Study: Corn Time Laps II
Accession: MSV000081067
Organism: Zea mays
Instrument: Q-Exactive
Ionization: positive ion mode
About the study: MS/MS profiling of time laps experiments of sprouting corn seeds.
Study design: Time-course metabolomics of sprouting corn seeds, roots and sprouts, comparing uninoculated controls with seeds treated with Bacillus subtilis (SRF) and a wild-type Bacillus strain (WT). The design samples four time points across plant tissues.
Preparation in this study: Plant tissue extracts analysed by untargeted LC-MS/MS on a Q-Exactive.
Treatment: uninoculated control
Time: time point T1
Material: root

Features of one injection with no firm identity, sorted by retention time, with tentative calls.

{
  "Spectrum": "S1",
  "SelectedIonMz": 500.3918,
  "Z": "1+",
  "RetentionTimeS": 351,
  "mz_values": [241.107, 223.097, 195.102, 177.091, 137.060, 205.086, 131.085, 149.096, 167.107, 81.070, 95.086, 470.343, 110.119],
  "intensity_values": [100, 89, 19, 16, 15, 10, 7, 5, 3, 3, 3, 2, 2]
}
Small ions: 131.085 C10H11+. Formula candidates: C26H55NNaO6+, score 0.20.

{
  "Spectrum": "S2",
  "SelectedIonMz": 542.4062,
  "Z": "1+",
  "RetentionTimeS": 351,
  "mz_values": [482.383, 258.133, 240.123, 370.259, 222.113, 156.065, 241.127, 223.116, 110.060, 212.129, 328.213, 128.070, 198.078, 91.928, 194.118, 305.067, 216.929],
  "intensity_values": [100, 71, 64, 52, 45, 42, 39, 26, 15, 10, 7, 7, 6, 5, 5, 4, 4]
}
Likely formula C30H55NO7 ([M+H]+, ion C30H56NO7+).

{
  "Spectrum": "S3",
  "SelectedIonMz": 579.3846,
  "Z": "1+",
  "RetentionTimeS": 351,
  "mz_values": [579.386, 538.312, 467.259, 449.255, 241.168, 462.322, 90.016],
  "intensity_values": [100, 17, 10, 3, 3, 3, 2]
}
Best ion formula, uncertain: C31H56NaO8+. This ion alone may not settle the call.

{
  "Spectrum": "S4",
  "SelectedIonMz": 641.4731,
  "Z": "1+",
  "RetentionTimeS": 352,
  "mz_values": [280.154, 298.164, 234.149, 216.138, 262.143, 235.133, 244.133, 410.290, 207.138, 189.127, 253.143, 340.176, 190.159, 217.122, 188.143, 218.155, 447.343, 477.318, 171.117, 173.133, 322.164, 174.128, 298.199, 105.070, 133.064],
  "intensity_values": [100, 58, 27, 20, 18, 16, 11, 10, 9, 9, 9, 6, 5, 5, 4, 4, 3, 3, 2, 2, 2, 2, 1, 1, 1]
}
Best ion formula, uncertain: C35H65N2O8+.

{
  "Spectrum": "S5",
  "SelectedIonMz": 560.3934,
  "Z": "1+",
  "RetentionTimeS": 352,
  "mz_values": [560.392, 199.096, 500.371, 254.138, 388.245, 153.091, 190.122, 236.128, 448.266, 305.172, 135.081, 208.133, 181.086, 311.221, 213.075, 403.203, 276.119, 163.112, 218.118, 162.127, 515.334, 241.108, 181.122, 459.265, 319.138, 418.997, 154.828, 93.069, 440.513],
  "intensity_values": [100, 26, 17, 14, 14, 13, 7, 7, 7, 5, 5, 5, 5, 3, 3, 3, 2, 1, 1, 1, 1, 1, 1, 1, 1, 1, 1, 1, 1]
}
Mass differences fit C2H4O2 to 500.371. Best ion formula, uncertain: C31H55NNaO6+. This ion alone may not settle the call.

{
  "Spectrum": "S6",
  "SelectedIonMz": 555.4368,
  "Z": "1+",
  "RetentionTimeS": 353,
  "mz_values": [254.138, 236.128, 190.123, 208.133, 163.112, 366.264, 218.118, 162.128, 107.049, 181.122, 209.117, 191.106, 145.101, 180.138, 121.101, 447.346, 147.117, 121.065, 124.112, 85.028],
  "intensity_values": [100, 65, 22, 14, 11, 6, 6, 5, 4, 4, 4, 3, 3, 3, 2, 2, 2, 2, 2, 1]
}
Best ion formula, uncertain: C31H59N2O6+.

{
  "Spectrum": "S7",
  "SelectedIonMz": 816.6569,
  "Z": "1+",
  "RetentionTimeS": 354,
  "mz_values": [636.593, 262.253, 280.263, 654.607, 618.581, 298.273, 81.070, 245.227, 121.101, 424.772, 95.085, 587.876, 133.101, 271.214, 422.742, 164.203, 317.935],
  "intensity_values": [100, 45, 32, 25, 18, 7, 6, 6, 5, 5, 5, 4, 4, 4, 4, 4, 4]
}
Mass differences fit C6H12O6 to 636.593. A weak lead: HexCer 40:1;O4, C46H89NO10, [M+H]+.

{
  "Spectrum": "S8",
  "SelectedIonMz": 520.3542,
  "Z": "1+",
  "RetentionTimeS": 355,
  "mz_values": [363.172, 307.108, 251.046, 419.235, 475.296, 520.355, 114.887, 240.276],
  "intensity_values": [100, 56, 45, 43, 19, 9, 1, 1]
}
Mass differences fit C2H7N to 475.296. [M+NH4]+ of C30H47O4P; best candidate, uncertain: bis(2,4-ditert-butylphenyl) ethyl phosphate, CCOP(=O)(Oc1ccc(C(C)(C)C)cc1C(C)(C)C)Oc1ccc(C(C)(C)C)cc1C(C)(C)C.
Structure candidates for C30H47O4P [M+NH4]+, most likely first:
  0.65 bis(2,4-ditert-butylphenyl) ethyl phosphate, CCOP(=O)(Oc1ccc(C(C)(C)C)cc1C(C)(C)C)Oc1ccc(C(C)(C)C)cc1C(C)(C)C
  0.35 none of these

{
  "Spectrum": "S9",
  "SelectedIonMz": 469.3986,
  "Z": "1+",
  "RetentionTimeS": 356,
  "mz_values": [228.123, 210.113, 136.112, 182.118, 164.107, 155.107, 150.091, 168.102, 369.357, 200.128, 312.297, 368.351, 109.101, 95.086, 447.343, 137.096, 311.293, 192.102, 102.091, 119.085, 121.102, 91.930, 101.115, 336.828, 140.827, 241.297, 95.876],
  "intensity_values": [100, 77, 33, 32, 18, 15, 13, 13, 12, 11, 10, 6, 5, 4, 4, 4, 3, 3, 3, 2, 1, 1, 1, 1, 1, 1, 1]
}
Small ions: 164.107 C10H14NO+, 155.107 C9H15O2+, 136.112 C9H14N+. Formula candidates: C27H53N2O4+, score 0.41.

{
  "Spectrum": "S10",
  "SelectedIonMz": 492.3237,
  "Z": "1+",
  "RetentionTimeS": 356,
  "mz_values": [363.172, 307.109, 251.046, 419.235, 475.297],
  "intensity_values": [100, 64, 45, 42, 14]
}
Mass differences fit NH3 to 475.297. [M+NH4]+ of C28H43O4P; best candidate, uncertain: bis(2,4-ditert-butylphenyl) hydrogen phosphate, CC(C)(C)c1ccc(OP(=O)(O)Oc2ccc(C(C)(C)C)cc2C(C)(C)C)c(C(C)(C)C)c1.
Structure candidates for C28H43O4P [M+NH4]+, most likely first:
  0.64 bis(2,4-ditert-butylphenyl) hydrogen phosphate, CC(C)(C)c1ccc(OP(=O)(O)Oc2ccc(C(C)(C)C)cc2C(C)(C)C)c(C(C)(C)C)c1
  0.04 bis(2,6-ditert-butylphenyl) hydrogen phosphate, CC(C)(C)c1cccc(C(C)(C)C)c1OP(=O)(O)Oc1c(C(C)(C)C)cccc1C(C)(C)C
  0.03 bis(3,5-ditert-butylphenyl) hydrogen phosphate, CC(C)(C)c1cc(OP(=O)(O)Oc2cc(C(C)(C)C)cc(C(C)(C)C)c2)cc(C(C)(C)C)c1
  0.29 none of these

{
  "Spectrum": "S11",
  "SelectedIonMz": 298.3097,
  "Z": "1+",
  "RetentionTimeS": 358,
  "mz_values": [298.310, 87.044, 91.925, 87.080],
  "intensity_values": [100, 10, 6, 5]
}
Best ion formula, uncertain: C19H40NO+.

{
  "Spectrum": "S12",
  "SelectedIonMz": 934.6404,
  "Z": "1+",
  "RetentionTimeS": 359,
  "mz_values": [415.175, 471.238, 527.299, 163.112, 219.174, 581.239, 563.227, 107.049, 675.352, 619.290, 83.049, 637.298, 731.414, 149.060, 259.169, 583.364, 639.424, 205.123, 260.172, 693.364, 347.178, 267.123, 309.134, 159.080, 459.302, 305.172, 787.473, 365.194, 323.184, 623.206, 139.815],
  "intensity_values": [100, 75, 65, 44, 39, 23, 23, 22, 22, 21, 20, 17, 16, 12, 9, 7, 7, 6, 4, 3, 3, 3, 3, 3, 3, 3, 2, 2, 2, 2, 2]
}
[M+NH4]+ of C56H84O10, probably CC(C)(C)c1cc(CCC(=O)OCC(CO)(COC(=O)CCc2cc(C(C)(C)C)c(O)c(C(C)(C)C)c2)COC(=O)CCc2cc(C(C)(C)C)c(O)c(C(C)(C)C)c2)cc(C(C)(C)C)c1O.
Structure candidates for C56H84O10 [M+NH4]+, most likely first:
  0.74 CC(C)(C)c1cc(CCC(=O)OCC(CO)(COC(=O)CCc2cc(C(C)(C)C)c(O)c(C(C)(C)C)c2)COC(=O)CCc2cc(C(C)(C)C)c(O)c(C(C)(C)C)c2)cc(C(C)(C)C)c1O
  0.26 none of these

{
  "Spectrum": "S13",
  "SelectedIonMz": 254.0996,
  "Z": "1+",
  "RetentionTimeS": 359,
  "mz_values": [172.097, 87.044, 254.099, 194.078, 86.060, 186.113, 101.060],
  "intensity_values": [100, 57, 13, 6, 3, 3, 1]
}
[M+Na]+ of C10H17NO5; best candidate, uncertain: 2-[acetyl(2-acetyloxyethyl)amino]ethyl acetate, CC(=O)OCCN(CCOC(C)=O)C(C)=O.
Structure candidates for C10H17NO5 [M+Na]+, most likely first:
  0.65 2-[acetyl(2-acetyloxyethyl)amino]ethyl acetate, CC(=O)OCCN(CCOC(C)=O)C(C)=O
  0.35 none of these

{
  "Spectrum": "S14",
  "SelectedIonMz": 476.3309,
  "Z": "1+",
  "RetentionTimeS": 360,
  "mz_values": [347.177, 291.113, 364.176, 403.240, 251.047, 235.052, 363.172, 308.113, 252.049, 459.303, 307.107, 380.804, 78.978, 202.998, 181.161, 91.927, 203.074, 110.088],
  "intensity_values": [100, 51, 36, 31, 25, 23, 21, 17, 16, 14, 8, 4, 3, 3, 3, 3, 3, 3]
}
Mass differences fit NH3 to 459.303. Best ion formula, uncertain: C28H47NO3P+.
Structure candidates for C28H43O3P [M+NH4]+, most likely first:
  0.45 bis(2,4-ditert-butylphenyl) hydrogen phosphite, CC(C)(C)c1ccc(OP(O)Oc2ccc(C(C)(C)C)cc2C(C)(C)C)c(C(C)(C)C)c1
  0.07 bis(2,6-ditert-butylphenyl) hydrogen phosphite, CC(C)(C)c1cccc(C(C)(C)C)c1OP(O)Oc1c(C(C)(C)C)cccc1C(C)(C)C
  0.48 none of these

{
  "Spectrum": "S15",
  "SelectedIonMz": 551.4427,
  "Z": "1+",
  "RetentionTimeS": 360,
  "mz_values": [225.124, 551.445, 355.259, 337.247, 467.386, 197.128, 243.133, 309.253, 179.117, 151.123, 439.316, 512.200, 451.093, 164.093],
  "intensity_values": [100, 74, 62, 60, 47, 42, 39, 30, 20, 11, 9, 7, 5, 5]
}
Best ion formula, uncertain: C32H59N2O5+.

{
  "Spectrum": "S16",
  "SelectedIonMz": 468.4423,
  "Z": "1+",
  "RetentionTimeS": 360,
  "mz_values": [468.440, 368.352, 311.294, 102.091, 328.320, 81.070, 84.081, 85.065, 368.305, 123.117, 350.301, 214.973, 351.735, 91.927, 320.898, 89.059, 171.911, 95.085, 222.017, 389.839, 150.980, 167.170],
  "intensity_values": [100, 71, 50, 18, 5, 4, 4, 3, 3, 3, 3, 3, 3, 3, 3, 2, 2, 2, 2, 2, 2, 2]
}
Tentatively CCCCCCCCCCCCCCCCCC(=O)OCCN1C(C)(C)CC(O)CC1(C)C or a related isomer (C29H57NO3, [M+H]+). Class: Fatty Acyls.
Structure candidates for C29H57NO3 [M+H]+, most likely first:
  0.70 CCCCCCCCCCCCCCCCCC(=O)OCCN1C(C)(C)CC(O)CC1(C)C
  0.30 none of these
